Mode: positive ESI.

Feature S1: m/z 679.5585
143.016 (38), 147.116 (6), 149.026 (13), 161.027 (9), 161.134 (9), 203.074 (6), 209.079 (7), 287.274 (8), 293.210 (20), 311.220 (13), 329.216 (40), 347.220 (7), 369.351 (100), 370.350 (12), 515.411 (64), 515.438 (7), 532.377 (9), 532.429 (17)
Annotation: Ion formula probably C45H75O4+. This scan alone may not settle the call. (p = 0.76). Observed at 8.9 min.

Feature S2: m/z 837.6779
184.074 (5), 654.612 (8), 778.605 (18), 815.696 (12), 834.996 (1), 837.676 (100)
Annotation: Precursor loses C3H9N to 778.605. Likely the lipid SM 42:1;O2 (C47H95N2O6P, [M+Na]+). (p = 0.82). Observed at 8.6 min.

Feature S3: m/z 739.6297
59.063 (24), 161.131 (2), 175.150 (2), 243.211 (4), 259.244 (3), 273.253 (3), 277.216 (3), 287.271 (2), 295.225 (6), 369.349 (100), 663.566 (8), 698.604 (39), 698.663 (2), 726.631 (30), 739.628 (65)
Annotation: Ion formula probably C47H83N2O4+. This ion alone may not settle the call. (p = 0.75). Observed at 8.6 min.

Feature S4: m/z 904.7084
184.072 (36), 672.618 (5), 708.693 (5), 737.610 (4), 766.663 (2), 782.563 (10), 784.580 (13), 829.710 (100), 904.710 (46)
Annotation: Ion formula probably C54H99NO7P+. Observed at 8.9 min.

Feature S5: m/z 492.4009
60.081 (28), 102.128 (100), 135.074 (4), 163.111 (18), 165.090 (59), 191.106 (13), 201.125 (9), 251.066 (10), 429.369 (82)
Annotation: Ion formula probably C30H54NO4+. This scan alone may not settle the call. (p = 0.71). Observed at 8.8 min.

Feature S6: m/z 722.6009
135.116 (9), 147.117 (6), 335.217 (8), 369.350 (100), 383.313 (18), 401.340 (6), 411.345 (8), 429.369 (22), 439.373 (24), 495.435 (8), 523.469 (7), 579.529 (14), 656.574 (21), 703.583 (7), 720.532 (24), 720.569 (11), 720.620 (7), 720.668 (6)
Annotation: Ion formula probably C47H80NO4+. Likely class: Steroids and steroid derivatives. This scan alone may not settle the call. (p = 0.89). Observed at 8.8 min.

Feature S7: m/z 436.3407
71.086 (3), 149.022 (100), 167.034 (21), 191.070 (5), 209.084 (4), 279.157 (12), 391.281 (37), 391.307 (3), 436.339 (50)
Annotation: Ion C26H46NO4+, likely [M+NH4]+ of C26H42O4; structure open. Likely class: Benzene and substituted derivatives. This scan alone may not settle the call. (p = 0.87). Observed at 8.7 min.

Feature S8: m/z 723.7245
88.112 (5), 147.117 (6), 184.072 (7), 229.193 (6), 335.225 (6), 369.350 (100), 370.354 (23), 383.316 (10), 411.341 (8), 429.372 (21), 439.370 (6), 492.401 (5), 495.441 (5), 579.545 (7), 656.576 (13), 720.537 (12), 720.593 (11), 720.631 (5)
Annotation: Low-mass fragments fit 147.117 C11H15+, 88.112 C5H14N+. Candidate ion formulas, none certain: C47H95O4+ (score 0.10, explains 32%). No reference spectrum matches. Observed at 8.8 min.

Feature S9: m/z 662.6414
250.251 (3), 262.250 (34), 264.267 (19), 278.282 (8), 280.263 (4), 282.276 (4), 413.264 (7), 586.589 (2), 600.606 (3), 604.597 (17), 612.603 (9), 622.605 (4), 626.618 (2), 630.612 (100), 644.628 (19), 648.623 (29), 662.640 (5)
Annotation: The ion is C43H84NO3+. This scan alone may not settle the call. Observed at 8.7 min.

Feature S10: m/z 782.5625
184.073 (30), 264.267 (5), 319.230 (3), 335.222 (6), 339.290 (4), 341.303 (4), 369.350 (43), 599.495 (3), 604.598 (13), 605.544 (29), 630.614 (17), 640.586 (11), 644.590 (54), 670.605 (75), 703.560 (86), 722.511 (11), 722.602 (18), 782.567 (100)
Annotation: Ion formula probably C44H81NO8P+. This scan alone may not settle the call. (p = 0.71). Observed at 8.6 min.

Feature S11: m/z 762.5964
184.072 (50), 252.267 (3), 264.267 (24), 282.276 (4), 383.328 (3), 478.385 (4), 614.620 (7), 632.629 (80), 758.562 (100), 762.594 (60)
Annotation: Ion formula probably C42H85NO8P+. Observed at 8.9 min.

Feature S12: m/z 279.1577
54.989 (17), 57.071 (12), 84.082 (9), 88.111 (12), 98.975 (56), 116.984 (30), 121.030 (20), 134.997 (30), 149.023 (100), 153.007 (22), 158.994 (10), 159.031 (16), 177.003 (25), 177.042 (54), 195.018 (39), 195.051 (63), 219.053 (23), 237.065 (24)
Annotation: Peaks explained: 149.023 C8H5O3+, 57.071 C4H9+. Ion C16H23O4+, likely [M+H]+ of C16H22O4; structure open. Much of the strong signal is not assigned to this ion. Observed at 8.9 min.

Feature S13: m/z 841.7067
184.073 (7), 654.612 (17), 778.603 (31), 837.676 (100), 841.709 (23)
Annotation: Ion formula probably C49H98N2O6P+. This scan alone may not settle the call. Much of the strong signal is not assigned to this ion. Observed at 8.6 min.

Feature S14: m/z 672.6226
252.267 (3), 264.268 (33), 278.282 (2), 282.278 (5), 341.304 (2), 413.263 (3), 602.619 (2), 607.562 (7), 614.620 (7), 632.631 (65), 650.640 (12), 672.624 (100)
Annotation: Assigned ions: 282.278 C18H36NO+, 252.267 C17H34N+. Ion C42H83NNaO3+, likely [M+Na]+ of C42H83NO3; structure open. (p = 0.96). Observed at 8.9 min.

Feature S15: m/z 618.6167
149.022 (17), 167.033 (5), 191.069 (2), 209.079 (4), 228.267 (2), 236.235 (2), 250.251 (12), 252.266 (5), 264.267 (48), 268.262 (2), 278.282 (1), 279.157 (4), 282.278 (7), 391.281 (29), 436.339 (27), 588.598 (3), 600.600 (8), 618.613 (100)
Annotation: Fragment formulas: 282.278 C18H36NO+, 264.267 C18H34N+, 252.266 C17H34N+, 250.251 C17H32N+. Ion formula probably C41H80NO2+. Observed at 8.8 min.

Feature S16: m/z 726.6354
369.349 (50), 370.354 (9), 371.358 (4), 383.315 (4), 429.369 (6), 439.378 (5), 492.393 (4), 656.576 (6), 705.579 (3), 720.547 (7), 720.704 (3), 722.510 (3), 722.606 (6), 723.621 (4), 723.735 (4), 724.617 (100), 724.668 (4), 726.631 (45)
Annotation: Fragment formulas: 656.576 C46H74NO+, 429.369 C29H49O2+, 369.349 C27H45+. Ion formula probably C47H84NO4+. Observed at 8.8 min.

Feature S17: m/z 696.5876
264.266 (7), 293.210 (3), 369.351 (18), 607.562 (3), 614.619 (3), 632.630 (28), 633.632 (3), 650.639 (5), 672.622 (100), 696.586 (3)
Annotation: Ion formula probably C45H78NO4+. This scan alone may not settle the call. Much of the strong signal is not assigned to this ion. Observed at 8.9 min.

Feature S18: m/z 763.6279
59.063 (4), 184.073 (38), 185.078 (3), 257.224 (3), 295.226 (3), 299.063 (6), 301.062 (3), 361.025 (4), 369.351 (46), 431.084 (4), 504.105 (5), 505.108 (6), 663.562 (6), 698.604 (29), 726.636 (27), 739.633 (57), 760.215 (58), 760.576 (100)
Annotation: Main product ions: 369.351 C27H45+, 184.073 C5H15NO4P+. Ion formula probably C42H88N2O7P+. Observed at 8.6 min.

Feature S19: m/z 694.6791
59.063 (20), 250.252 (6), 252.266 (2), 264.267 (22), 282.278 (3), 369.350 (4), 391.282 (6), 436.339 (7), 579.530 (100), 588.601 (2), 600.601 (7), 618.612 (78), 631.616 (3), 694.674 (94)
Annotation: Reads as inorganic or metal-containing ion. This scan alone may not settle the call. (p = 0.78). Observed at 8.8 min.

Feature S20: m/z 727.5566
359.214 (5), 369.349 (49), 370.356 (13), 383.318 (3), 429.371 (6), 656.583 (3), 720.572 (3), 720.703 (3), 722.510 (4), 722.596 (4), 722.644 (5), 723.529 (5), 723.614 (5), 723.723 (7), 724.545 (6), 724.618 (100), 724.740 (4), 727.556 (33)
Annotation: Ion formula probably C47H76NaO4+. This ion alone may not settle the call. Observed at 8.8 min.

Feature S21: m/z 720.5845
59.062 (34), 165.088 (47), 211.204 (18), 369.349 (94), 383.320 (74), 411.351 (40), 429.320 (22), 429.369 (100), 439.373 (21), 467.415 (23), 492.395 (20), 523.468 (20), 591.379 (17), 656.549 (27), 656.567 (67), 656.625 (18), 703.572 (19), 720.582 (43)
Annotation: Precursor loses CH2O2 + H2O to 656.567. Ion formula probably C47H78NO4+. This scan alone may not settle the call. (p = 0.52). Observed at 8.8 min.

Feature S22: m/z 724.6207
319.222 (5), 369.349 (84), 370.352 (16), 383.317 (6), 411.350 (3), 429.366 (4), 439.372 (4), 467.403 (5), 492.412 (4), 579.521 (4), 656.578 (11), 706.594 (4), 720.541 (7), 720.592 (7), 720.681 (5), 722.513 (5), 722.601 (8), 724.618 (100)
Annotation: Fragment formulas: 656.578 C46H74NO+, 369.349 C27H45+. Tentatively the lipid CE 20:3;O2 (C47H78O4, [M+NH4]+). (p = 0.64). Observed at 8.8 min.

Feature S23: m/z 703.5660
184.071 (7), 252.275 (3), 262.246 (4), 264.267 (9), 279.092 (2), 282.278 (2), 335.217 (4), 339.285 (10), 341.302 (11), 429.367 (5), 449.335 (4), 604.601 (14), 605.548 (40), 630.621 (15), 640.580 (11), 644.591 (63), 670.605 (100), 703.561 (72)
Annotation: Ion formula probably C45H76NaO4+. This ion alone may not settle the call. Much of the strong signal is not assigned to this ion. Observed at 8.5 min.

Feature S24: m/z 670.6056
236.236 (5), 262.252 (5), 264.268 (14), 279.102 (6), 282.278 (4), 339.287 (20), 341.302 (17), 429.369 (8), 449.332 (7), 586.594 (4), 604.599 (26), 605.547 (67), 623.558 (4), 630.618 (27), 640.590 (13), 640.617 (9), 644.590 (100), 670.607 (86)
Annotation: Ion C42H81NNaO3+, likely [M+Na]+ of C42H81NO3; structure open. This scan alone may not settle the call. (p = 0.74). Observed at 8.5 min.

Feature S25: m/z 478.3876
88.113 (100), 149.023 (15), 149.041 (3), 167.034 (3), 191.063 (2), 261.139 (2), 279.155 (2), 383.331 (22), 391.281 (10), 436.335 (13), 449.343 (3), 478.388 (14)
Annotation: Ion formula probably C29H52NO4+. This scan alone may not settle the call. (p = 0.77). Observed at 8.9 min.

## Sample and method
Source: Homo sapiens
Study design: Human plasma lipidomics after dietary interventions: a saturated versus monounsaturated fat diet for 4 weeks, or overfeeding for 2 weeks. Runs are mostly individual plasma samples plus reference pooled samples.
Material: plasma
Project: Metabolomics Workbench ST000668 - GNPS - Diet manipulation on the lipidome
